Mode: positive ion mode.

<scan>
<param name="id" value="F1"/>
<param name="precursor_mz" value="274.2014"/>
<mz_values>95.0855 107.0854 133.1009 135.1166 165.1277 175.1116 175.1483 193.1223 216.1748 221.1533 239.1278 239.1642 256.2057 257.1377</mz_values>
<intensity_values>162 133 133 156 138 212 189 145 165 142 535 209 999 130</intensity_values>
<ann>"C7H11+ (C7H17NO4 lost)" "C8H11+ (C6H17NO4 lost)" "C10H13+ (C4H15NO4 lost)" "C10H15+ (C4H13NO4 lost)" "C11H17O+ (C3H11NO3 lost)" "C12H15O+ (C2H13NO3 lost)" "C13H19+ (CH9NO4 lost)" "C12H17O2+ (C2H11NO2 lost)" "" "C14H21O2+ (2 H2O + NH3 lost)" "" "C14H23O3+ (H2O + NH3 lost)" "" ""</ann>
</scan>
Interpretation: C14H28NO4+; most likely C14H24O4 as [M+NH4]+. No structure assigned. This scan alone may not settle the call. RT 418 s.

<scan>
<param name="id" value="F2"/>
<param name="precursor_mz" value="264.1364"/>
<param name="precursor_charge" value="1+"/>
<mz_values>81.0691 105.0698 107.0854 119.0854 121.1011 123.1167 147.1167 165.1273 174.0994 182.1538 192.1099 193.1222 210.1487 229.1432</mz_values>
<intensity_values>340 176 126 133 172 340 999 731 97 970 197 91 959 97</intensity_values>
<ann>"C6H9+ (C7H14KNO2 lost)" "C8H9+ (C5H14KNO2 lost)" "C8H11+ (C5H12KNO2 lost)" "C9H11+ (C4H12KNO2 lost)" "" "C9H15+ (C4H8KNO2 lost)" "C11H15+ (C2H8KNO2 lost)" "C11H17O+ (C2H6KNO lost)" "" "C11H20NO+ (C2H3KO lost)" "" "C12H17O2+ (CH6KN lost)" "C12H20NO2+ (CH3K lost)" ""</ann>
</scan>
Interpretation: Best ion formula, uncertain: C13H23KNO2+. This ion alone may not settle the call. RT 422 s.

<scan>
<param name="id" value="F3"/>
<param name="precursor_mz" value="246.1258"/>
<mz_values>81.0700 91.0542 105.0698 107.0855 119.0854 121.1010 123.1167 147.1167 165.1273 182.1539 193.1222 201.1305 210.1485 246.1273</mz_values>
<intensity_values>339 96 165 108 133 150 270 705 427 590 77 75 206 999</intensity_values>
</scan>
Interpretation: Neutral losses: HCl to 210.1485. Low-mass fragments fit 165.1273 C11H17O+, 123.1167 C9H15+, 119.0854 C9H11+, 107.0855 C8H11+, 105.0698 C8H9+, 91.0542 C7H7+, 81.0700 C6H9+. Tentative formulas, best first: C12H21ClNO2+ (score 0.09, explains 96%). RT 426 s.

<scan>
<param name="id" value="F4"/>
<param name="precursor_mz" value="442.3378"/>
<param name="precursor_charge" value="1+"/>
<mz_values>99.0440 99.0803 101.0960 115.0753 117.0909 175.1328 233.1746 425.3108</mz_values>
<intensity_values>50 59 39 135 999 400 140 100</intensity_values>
<ann>"C5H7O2+" "C6H11O+" "" "C6H11O2+" "C6H13O2+" "C9H19O3+" "C12H25O4+" "C21H45O8+ (NH3 lost)"</ann>
</scan>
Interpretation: [M+NH4]+ of C21H44O8, probably PPG (7), CC(O)COC(C)COC(C)COC(C)COC(C)COC(C)COC(C)CO. Class: Organooxygen compounds. RT 427 s.
Structure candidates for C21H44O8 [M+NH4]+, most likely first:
- PPG (7), CC(O)COC(C)COC(C)COC(C)COC(C)COC(C)COC(C)CO, p=0.76
- CC(O)COCC(C)OCC(C)OCC(C)OCC(C)OCC(C)OCC(C)O, p=0.04
- other, p=0.20

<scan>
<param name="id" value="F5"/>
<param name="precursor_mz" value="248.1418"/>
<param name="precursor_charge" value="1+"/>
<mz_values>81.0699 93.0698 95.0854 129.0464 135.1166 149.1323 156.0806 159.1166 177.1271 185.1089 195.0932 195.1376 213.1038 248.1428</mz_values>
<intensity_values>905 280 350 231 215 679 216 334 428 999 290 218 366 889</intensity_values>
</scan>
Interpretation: Neutral losses: H2O + NH3 to 213.1038. Low-mass fragments fit 159.1166 C12H15+, 156.0806 C11H10N+, 95.0854 C7H11+, 93.0698 C7H9+, 81.0699 C6H9+. RT 430 s.

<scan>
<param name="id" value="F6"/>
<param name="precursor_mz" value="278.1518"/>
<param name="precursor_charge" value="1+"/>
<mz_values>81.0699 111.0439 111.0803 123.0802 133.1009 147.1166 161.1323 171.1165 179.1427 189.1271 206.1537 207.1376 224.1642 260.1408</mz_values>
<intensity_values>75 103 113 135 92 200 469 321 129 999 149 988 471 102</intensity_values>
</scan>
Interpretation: Neutral losses: H2O to 260.1408. Low-mass fragments fit 171.1165 C13H15+, 161.1323 C12H17+, 147.1166 C11H15+, 133.1009 C10H13+, 123.0802 C8H11O+, 111.0803 C7H11O+, 81.0699 C6H9+. RT 434 s.

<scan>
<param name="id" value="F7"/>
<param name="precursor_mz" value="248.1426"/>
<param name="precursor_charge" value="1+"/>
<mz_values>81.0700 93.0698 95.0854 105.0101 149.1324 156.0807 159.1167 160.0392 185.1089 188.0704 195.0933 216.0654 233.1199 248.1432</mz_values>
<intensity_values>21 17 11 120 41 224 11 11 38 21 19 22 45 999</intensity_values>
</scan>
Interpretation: Low-mass fragments fit 156.0807 C11H10N+, 93.0698 C7H9+, 81.0700 C6H9+. RT 440 s.

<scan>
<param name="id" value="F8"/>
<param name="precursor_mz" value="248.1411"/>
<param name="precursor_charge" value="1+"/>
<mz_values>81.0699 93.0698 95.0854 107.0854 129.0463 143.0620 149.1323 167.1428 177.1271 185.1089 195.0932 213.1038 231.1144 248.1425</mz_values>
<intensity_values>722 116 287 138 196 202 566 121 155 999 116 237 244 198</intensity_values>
<ann>"C6H9+ (C6H14ClNO2 lost)" "C7H9+ (C5H14ClNO2 lost)" "C7H11+ (C5H12ClNO2 lost)" "C8H11+ (C4H12ClNO2 lost)" "C7H10Cl+ (C5H13NO2 lost)" "C8H12Cl+ (C4H11NO2 lost)" "C11H17+ (CH6ClNO2 lost)" "C11H19O+ (CH4ClNO lost)" "" "C11H18Cl+ (CH5NO2 lost)" "C12H16Cl+ (2 H2O + NH3 lost)" "C12H18ClO+ (H2O + NH3 lost)" "C12H20ClO2+ (NH3 lost)" "C12H23ClNO2+ (precursor)"</ann>
</scan>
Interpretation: Best ion formula, uncertain: C12H23ClNO2+. This scan alone may not settle the call. RT 446 s.
Structure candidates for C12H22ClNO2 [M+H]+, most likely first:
- NC(=O)CCCCCCCC(=O)CCCCl (in silico), p=0.10
- other, p=0.90

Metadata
Source given for the study: environmental samples
MS platform: Q Exactive
Preparation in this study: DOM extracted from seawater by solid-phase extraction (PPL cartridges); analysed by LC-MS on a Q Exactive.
Setting: coral reef
Method: Q Exactive LC-MS
Extract: solid-phase extraction (PPL)
Material: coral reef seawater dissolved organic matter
Data set: DOM - Curacao Coral Reef
